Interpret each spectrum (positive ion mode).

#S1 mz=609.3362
[83.086,5] = C6H11+;[106.066,9] = C7H8N+;[108.082,29] = C7H10N+;[148.078,46] = C9H10NO+;[150.093,31] = C9H12NO+;[166.088,100] = C9H12NO2+;[168.104,44] = C9H14NO2+;[275.178,6];[291.174,36];[293.189,43]
Which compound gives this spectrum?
Ion C33H45N4O7+, likely [M+H]+ of C33H44N4O7; structure open. A better scan would help confirm this. It comes off at 5.7 min.

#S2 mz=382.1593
[69.071,7] = C5H9+ (*CC=C(C)C);[91.055,4] = C7H7+;[134.048,6];[182.052,100];[194.052,27];[250.115,72] = C11H16N5S+ (*n1cnc2c(NCC=C(C)C)nc(SC)nc21);[382.159,60] = precursor
Identity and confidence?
Likely CSc1nc(NCC=C(C)C)c2ncn(C3OC(CO)C(O)C3O)c2n1 (C16H23N5O4S, [M+H]+). Class: Purine nucleosides. It comes off at 5.6 min.
Chance of each structure for C16H23N5O4S [M+H]+: CSc1nc(NCC=C(C)C)c2ncn(C3OC(CO)C(O)C3O)c2n1 (0.78); none of these (0.22)

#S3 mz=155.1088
[67.055,39] = C5H7+ (loss of C4H8O2);[72.938,23];[81.071,19] = C6H9+ (loss of C3H6O2);[85.030,68] = C4H5O2+ (loss of C5H10);[95.087,59] = C7H11+ (loss of C2H4O2);[97.066,28] = C6H9O+ (loss of C3H6O);[109.103,89] = C8H13+ (loss of CH2O2);[113.965,31];[137.098,36];[155.109,100] = precursor
What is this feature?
Tentative composition C9H15O2+. A better scan would help confirm this. It comes off at 5.6 min.
Chance of each structure for C9H14O2 [M+H]+: 4-Oxo-2-nonenal, CCCCCC(=O)C=CC=O (0.11); 5-pentyl-3H-furan-2-one, CCCCCC1=CCC(=O)O1 (0.05); none of these (0.84)

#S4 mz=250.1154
[69.071,21] = C5H9+;[134.048,15] = C5H4N5+;[165.025,8];[182.052,100] = C6H8N5S+ (loss of C5H8);[194.052,14] = C7H8N5S+ (loss of C4H8);[250.115,69] = precursor
Which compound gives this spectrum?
Tentative composition C11H16N5S+. A better scan would help confirm this. It comes off at 5.6 min.
Chance of each structure for C11H15N5S [M+H]+: N-(3-methylbut-2-enyl)-2-methylsulfanyl-7H-purin-6-amine, CSc1nc(NCC=C(C)C)c2[nH]cnc2n1 (0.36); none of these (0.64)

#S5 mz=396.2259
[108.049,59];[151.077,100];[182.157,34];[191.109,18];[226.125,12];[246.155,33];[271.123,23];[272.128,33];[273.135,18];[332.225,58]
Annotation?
Formula: undetermined. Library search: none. It comes off at 5.6 min.

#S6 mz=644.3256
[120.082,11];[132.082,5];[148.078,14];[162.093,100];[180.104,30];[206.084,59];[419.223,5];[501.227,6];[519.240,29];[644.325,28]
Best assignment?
Formula candidates: C31H50NO13+, score 0.53; C38H46NO8+, score 0.36. Assuming C31H50NO13+: peaks explained: 519.240 C24H39O12+, 206.084 C11H12NO3+, 180.104 C10H14NO2+, 162.093 C10H12NO+, 148.078 C9H10NO+, 132.082 C9H10N+, 120.082 C8H10N+. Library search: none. It comes off at 5.6 min.

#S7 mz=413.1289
[97.030,19] = C5H5O2+;[107.051,100] = C7H7O+;[125.025,51] = C6H5O3+;[151.078,15];[183.068,22] = C9H11O4+;[195.067,15] = C10H11O4+;[265.073,13] = C13H13O6+;[289.110,17] = C16H17O5+;[301.111,16] = C17H17O5+;[413.127,59] = precursor
Annotation?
Ion C22H21O8+, likely [M+H]+ of C22H20O8; structure open. It comes off at 5.6 min.

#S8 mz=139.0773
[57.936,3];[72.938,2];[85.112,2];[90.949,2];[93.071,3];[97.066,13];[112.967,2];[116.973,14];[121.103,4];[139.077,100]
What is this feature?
The ion is C8H11O2+. A better scan would help confirm this. It comes off at 5.6 min.

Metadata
Organism or sample type: Mus musculus
Acquired on: Q Exactive
Study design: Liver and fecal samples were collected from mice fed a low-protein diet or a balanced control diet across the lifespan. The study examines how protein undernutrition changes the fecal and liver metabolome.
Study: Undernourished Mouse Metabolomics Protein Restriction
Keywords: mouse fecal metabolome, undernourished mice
